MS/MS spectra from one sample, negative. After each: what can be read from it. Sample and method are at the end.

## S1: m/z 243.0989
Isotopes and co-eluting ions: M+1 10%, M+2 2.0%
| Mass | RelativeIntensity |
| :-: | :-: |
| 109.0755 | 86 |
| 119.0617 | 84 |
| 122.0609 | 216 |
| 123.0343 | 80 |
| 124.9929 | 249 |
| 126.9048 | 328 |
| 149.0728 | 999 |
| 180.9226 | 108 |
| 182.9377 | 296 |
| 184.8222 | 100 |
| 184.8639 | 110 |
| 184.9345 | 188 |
Not annotated. Eluted at 0.5 min.

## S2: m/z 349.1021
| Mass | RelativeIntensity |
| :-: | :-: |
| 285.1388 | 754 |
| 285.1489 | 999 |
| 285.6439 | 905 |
Reads as multiply charged ion. This ion alone may not settle the call. Estimated probability 0.90. Eluted at 6.8 min.

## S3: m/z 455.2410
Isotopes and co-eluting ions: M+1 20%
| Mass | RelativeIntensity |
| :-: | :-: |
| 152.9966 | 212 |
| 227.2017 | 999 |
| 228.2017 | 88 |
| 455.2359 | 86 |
A weak lead: LPG 14:0, C20H41O9P, [M-H]-. Estimated probability 0.90. Eluted at 6.7 min.
Peak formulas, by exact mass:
- 152.9966 = C3H6O5P-
- 227.2017 = C14H27O2-

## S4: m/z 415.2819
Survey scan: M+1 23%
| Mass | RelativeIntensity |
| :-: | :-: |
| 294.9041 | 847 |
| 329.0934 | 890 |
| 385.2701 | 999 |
Best ion formula, uncertain: C21H39N2O6-. Some main peaks are unassigned, so the spectrum may be mixed. Eluted at 6.6 min.

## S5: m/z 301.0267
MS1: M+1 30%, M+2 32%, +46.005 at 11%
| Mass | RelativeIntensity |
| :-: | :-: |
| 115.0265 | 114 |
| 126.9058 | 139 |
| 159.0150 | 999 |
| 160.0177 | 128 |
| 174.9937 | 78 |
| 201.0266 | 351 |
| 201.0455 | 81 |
Formula candidates: C12H8F3N2O2S- (score 0.11, explains 61%). Eluted at 0.6 min.

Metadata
Species: Asparagopsis taxiformis
Acquired on: Bruker timsTOF
Study design: Seasonal survey of the red alga Asparagopsis taxiformis at Mediterranean sites, linking metabolite profiles to season and seawater temperature. Extracts of gametophytes were separated into crude and vacuum liquid chromatography fractions and profiled by LC-MS/MS.
This injection: material: gametophyte thalli; time: Fall; sampling year: 2021; chromatography: Reversed phase; Phenomenex Kinetex C18 (50 x 2.1mm,1.7um); temp: 27
Project: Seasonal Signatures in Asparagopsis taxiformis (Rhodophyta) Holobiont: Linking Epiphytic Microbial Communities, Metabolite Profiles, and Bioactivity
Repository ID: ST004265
